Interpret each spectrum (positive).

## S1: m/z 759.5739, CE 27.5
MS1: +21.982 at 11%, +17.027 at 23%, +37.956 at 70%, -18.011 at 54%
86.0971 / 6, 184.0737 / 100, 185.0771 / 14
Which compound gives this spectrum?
Lipid PC 34:2 (C42H80NO8P, [M+H]+); chains and positions are not fixed. What was isolated is the M+1 isotope of that ion. Estimated probability 0.90. RT = 12.2 min

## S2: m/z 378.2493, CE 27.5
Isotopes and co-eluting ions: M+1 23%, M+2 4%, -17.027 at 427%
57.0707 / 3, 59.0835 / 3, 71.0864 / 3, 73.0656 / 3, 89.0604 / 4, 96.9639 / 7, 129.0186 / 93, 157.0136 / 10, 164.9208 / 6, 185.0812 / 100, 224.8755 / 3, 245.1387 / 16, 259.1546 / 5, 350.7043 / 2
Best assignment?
[M+NH4]+ of C18H32O7, probably Tributyl citrate, CCCCOC(=O)CC(O)(CC(=O)OCCCC)C(=O)OCCCC. Class: Carboxylic acids and derivatives. Estimated probability 0.73. RT = 12.3 min.
Ranked candidates for C18H32O7 [M+NH4]+: Tributyl citrate, CCCCOC(=O)CC(O)(CC(=O)OCCCC)C(=O)OCCCC 0.73; tris(2-methylpropyl) 2-hydroxypropane-1,2,3-tricarboxylate, CC(C)COC(=O)CC(O)(CC(=O)OCC(C)C)C(=O)OCC(C)C 0.05; dibutyl 2-(1-butylperoxyethenyl)-2-hydroxybutanedioate, C=C(OOCCCC)C(O)(CC(=O)OCCCC)C(=O)OCCCC 0.03; other 0.19
Annotated peaks: 89.0604 C4H9O2+; 129.0186 C5H5O4+; 157.0136 C6H5O5+; 185.0812 C9H13O4+; 245.1387 C12H21O5+ from *C(O)(CC(=O)OCCCC)C(=O)OCCCC; 259.1546 C13H23O5+

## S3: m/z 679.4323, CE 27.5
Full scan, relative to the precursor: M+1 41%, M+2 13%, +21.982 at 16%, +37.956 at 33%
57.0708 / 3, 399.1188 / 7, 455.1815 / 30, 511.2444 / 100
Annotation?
Formula candidates: C52H55+ 0.09. RT = 12.2 min

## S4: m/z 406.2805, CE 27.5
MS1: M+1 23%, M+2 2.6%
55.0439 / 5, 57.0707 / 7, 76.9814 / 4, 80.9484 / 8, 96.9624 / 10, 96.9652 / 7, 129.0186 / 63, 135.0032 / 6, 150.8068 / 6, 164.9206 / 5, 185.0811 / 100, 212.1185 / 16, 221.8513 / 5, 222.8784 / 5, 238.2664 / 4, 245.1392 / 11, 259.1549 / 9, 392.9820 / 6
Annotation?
Tentatively CCCCCCOC(=O)C(O)(CC(=O)OCCCC)CC(=O)OCCCC or a related isomer (C20H36O7, [M+NH4]+). Class: Carboxylic acids and derivatives. Estimated probability 0.52. RT = 12.3 min.
Ranked candidates for C20H36O7 [M+NH4]+: CCCCCCOC(=O)C(O)(CC(=O)OCCCC)CC(=O)OCCCC 0.41; CCCCCCOC(=O)CC(O)(CC(=O)OCCCC)C(=O)OCCCC (in silico) 0.07; other 0.52
Annotated peaks: 57.0707 C4H9+; 129.0186 C5H5O4+; 185.0811 C9H13O4+; 245.1392 C12H21O5+; 259.1549 C13H23O5+

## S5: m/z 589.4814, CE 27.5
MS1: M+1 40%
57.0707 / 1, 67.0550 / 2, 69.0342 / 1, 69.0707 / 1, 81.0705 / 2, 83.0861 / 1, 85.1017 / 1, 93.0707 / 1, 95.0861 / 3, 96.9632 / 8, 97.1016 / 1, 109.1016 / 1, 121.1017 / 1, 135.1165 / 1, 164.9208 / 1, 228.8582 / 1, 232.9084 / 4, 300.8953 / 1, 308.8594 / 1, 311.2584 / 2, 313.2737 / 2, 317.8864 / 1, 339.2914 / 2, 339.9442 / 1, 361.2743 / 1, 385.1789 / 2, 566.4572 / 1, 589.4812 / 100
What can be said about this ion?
Ion formula C35H66NaO5+; adduct and structure open. RT = 12.2 min

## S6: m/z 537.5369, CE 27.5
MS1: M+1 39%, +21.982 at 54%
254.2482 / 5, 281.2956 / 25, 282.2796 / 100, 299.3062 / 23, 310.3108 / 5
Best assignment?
Tentatively N-[2-(hexadecanoylamino)ethyl]hexadecanamide, CCCCCCCCCCCCCCCC(=O)NCCNC(=O)CCCCCCCCCCCCCCC or a related isomer (C34H68N2O2, [M+H]+). Class: Fatty Acyls. Estimated probability 0.57. RT = 12.0 min.
Ranked candidates for C34H68N2O2 [M+H]+: N-[2-(hexadecanoylamino)ethyl]hexadecanamide, CCCCCCCCCCCCCCCC(=O)NCCNC(=O)CCCCCCCCCCCCCCC 0.57; CCCCCCCCCCCCCCCCCC(=O)NCCNC(=O)CCCCCCCCCCCCC (in silico) 0.04; other 0.39
Annotated peaks: 254.2482 C16H32NO+; 281.2956 C18H37N2+; 282.2796 C18H36NO+; 299.3062 C18H39N2O+; 310.3108 C20H40NO+

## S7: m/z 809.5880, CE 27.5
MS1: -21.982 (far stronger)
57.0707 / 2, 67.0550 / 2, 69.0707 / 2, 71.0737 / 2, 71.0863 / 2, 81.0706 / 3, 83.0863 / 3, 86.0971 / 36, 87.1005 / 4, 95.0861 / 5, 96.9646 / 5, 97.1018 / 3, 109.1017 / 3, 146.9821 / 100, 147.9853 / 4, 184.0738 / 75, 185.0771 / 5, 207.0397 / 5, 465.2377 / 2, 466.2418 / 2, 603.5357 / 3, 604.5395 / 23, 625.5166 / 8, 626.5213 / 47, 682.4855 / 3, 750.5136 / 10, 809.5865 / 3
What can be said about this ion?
A weak lead: PC 36:2, C44H84NO8P, [M+Na]+. What was isolated is the M+1 isotope of that ion. Estimated probability 0.67. RT = 12.0 min

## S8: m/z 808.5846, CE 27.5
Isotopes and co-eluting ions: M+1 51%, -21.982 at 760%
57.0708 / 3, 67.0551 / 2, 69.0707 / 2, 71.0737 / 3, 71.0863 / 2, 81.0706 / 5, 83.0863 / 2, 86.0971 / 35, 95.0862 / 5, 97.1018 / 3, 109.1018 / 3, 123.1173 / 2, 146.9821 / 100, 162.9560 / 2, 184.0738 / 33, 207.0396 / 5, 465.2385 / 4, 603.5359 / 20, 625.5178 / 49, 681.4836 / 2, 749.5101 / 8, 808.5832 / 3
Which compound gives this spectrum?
Ion C44H84NNaO8P+, likely [M+Na]+ of C44H84NO8P; structure open. Class: Glycerophospholipids. Estimated probability 0.71. RT = 12.2 min.
Annotated peaks: 81.0706 C6H9+; 86.0971 C5H12N+; 95.0862 C7H11+; 146.9821 C2H5NaO4P+; 207.0396 C5H13NaO5P+; 749.5101 C41H75NaO8P+; 808.5832 C44H84NNaO8P+ precursor

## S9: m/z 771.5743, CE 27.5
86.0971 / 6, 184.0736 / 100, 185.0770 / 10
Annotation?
Best ion formula, uncertain: C43H81NO8P+. The spectrum may be mixed. RT = 12.3 min

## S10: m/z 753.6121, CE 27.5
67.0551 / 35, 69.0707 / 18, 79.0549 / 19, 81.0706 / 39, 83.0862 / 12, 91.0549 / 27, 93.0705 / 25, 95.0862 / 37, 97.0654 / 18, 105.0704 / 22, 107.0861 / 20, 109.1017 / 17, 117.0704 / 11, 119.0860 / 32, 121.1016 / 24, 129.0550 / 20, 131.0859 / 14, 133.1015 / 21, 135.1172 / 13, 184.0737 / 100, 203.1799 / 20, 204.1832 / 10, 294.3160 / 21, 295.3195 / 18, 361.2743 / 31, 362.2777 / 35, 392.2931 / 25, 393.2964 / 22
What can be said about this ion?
Small ions: 135.1172 C10H15+, 133.1015 C10H13+, 131.0859 C10H11+, 129.0550 C6H9O3+, 121.1016 C9H13+, 119.0860 C9H11+, 117.0704 C9H9+, 109.1017 C8H13+, 107.0861 C8H11+, 105.0704 C8H9+, 97.0654 C6H9O+, 95.0862 C7H11+, 93.0705 C7H9+, 91.0549 C7H7+, 83.0862 C6H11+, 81.0706 C6H9+, 79.0549 C6H7+, 69.0707 C5H9+. The spectrum may be mixed. RT = 12.2 min

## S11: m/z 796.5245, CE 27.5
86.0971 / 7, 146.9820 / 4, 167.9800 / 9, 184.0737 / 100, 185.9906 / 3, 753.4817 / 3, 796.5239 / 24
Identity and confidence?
A weak lead: PC 34:2, C42H80NO8P, [M+K]+. Another ion of the same compound would help confirm this. Estimated probability 0.58. The spectrum may be mixed. RT = 12.2 min.
Annotated peaks: 86.0971 C5H12N+; 796.5239 C42H80KNO8P+ precursor

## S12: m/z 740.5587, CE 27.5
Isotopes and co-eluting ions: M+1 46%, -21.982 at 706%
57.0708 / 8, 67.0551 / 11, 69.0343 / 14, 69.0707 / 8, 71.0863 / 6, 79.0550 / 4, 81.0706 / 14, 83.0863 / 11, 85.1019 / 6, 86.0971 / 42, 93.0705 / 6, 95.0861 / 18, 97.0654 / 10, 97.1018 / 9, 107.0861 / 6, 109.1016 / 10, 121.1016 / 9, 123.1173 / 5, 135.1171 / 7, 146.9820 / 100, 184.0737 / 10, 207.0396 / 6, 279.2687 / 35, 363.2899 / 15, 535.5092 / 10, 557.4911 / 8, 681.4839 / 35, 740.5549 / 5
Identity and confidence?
Ion C40H80NNaO7P+, likely [M+Na]+ of C40H80NO7P; structure open. Class: Glycerophospholipids. Estimated probability 0.88. RT = 12.1 min.
Annotated peaks: 57.0708 C4H9+; 67.0551 C5H7+; 69.0343 C4H5O+; 69.0707 C5H9+; 71.0863 C5H11+; 81.0706 C6H9+; 83.0863 C6H11+; 85.1019 C6H13+; 86.0971 C5H12N+; 93.0705 C7H9+; 95.0861 C7H11+; 97.0654 C6H9O+; 97.1018 C7H13+; 107.0861 C8H11+; 109.1016 C8H13+; 121.1016 C9H13+; 123.1173 C9H15+; 135.1171 C10H15+; 146.9820 C2H5NaO4P+; 207.0396 C5H13NaO5P+; 279.2687 C19H35O+; 363.2899 C23H39O3+; 557.4911 C35H66NaO3+; 681.4839 C37H71NaO7P+; 740.5549 C40H80NNaO7P+ precursor

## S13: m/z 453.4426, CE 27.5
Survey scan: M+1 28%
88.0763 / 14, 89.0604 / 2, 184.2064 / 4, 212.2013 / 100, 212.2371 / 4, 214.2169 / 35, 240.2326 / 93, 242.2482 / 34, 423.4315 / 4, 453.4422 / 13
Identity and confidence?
Best ion formula, uncertain: C28H57N2O2+. Estimated probability 0.78. RT = 12.2 min.
Annotated peaks: 88.0763 C4H10NO+; 212.2013 C13H26NO+; 212.2371 C14H30N+; 214.2169 C13H28NO+; 240.2326 C15H30NO+; 242.2482 C15H32NO+; 423.4315 C27H55N2O+; 453.4422 C28H57N2O2+ precursor

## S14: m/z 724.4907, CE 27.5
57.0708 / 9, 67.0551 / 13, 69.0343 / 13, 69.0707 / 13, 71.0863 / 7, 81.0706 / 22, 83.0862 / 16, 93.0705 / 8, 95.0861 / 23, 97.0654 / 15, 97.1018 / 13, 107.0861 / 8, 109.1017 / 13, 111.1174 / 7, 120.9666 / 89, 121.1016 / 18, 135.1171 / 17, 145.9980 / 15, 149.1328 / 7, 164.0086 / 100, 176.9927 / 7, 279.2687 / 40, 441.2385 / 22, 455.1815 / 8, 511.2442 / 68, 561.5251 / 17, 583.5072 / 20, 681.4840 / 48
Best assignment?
Ion C38H72NNaO8P+, likely [M+Na]+ of C38H72NO8P; structure open. Class: Glycerophospholipids. Estimated probability 0.86. The spectrum may be mixed. RT = 12.3 min.
Annotated peaks: 57.0708 C4H9+; 67.0551 C5H7+; 69.0343 C4H5O+; 69.0707 C5H9+; 71.0863 C5H11+; 81.0706 C6H9+; 83.0862 C6H11+; 93.0705 C7H9+; 95.0861 C7H11+; 97.0654 C6H9O+; 97.1018 C7H13+; 107.0861 C8H11+; 109.1017 C8H13+; 111.1174 C8H15+; 121.1016 C9H13+; 135.1171 C10H15+; 145.9980 C2H6NNaO3P+; 149.1328 C11H17+; 164.0086 C2H8NNaO4P+; 176.9927 C3H7NaO5P+; 279.2687 C19H35O+; 441.2385 C21H39NaO6P+; 455.1815 C20H33NaO8P+; 511.2442 C24H41NaO8P+; 583.5072 C37H68NaO3+; 681.4840 C37H71NaO7P+

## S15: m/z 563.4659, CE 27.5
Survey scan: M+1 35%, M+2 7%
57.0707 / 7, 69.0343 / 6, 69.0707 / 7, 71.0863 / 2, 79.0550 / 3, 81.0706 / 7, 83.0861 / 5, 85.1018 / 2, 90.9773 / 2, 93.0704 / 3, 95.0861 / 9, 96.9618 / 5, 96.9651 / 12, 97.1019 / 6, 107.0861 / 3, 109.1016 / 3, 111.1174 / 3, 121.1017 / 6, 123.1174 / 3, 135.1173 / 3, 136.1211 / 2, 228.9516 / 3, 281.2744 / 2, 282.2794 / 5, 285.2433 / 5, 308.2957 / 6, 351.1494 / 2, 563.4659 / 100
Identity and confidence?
Best ion formula, uncertain: C33H64NaO5+. Another ion of the same compound would help confirm this. Estimated probability 0.58. RT = 12.2 min.
Annotated peaks: 57.0707 C4H9+; 69.0343 C4H5O+; 69.0707 C5H9+; 71.0863 C5H11+; 79.0550 C6H7+; 81.0706 C6H9+; 83.0861 C6H11+; 85.1018 C6H13+; 93.0704 C7H9+; 95.0861 C7H11+; 97.1019 C7H13+; 107.0861 C8H11+; 109.1016 C8H13+; 111.1174 C8H15+; 121.1017 C9H13+; 123.1174 C9H15+; 135.1173 C10H15+; 285.2433 C17H33O3+; 563.4659 C33H64NaO5+ precursor

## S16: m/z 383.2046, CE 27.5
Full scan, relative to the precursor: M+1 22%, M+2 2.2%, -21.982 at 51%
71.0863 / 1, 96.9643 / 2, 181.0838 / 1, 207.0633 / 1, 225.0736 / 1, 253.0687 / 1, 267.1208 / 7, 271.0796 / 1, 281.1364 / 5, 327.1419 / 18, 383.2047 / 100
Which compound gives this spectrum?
[M+Na]+ of C18H32O7, probably Tributyl citrate, CCCCOC(=O)CC(O)(CC(=O)OCCCC)C(=O)OCCCC. Class: Carboxylic acids and derivatives. Estimated probability 0.89. RT = 12.1 min.
Ranked candidates for C18H32O7 [M+Na]+: Tributyl citrate, CCCCOC(=O)CC(O)(CC(=O)OCCCC)C(=O)OCCCC 0.89; tris(2-methylpropyl) 2-hydroxypropane-1,2,3-tricarboxylate, CC(C)COC(=O)CC(O)(CC(=O)OCC(C)C)C(=O)OCC(C)C 0.06; other 0.05
Annotated peaks: 71.0863 C5H11+; 207.0633 C9H12NaO4+; 225.0736 C9H14NaO5+; 267.1208 C12H20NaO5+; 281.1364 C13H22NaO5+; 327.1419 C14H24NaO7+; 383.2047 C18H32NaO7+ precursor

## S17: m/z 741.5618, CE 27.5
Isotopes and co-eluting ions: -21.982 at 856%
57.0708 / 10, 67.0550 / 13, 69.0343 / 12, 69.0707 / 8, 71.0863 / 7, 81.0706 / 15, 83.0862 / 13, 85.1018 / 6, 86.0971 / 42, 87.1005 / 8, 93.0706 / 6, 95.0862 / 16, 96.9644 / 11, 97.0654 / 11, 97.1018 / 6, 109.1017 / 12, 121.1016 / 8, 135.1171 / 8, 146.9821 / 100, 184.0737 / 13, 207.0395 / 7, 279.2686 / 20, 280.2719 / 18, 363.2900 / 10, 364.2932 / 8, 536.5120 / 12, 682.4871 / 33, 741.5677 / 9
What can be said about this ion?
Likely the lipid PC O-32:1 (C40H80NO7P, [M+Na]+). What was isolated is the M+1 isotope of that ion. Estimated probability 0.81. RT = 12.1 min

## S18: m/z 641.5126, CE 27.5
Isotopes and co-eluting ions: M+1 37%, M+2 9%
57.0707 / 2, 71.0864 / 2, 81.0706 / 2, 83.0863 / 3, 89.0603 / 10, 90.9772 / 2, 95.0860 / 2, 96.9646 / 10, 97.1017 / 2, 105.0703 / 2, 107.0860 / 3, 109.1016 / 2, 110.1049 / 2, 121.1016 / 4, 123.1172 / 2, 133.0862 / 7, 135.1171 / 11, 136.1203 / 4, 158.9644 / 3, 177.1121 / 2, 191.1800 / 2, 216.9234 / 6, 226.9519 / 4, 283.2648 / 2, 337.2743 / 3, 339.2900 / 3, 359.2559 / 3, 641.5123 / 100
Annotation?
Small ions: 135.1171 C10H15+, 133.0862 C6H13O3+, 123.1172 C9H15+, 121.1016 C9H13+, 109.1016 C8H13+, 107.0860 C8H11+, 105.0703 C8H9+, 97.1017 C7H13+, 95.0860 C7H11+, 89.0603 C4H9O2+, 83.0863 C6H11+, 81.0706 C6H9+. RT = 12.3 min

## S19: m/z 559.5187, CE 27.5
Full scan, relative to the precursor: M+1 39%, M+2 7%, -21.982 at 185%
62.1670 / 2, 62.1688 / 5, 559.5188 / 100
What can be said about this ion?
Ion formula C34H68N2NaO2+; adduct and structure open. Another ion of the same compound would help confirm this. RT = 12.0 min

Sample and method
Organism: Homo sapiens
Acquired on: Thermo Q Exactive Orbitrap
Preparation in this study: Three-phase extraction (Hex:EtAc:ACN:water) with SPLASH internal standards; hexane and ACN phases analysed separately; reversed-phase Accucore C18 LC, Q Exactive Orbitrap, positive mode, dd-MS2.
Run details: clinical group: healthy; extract: acetonitrile phase (polar lipids); material: adipose tissue; extraction phase: ACN; sample source: Gluteal WAT
Project: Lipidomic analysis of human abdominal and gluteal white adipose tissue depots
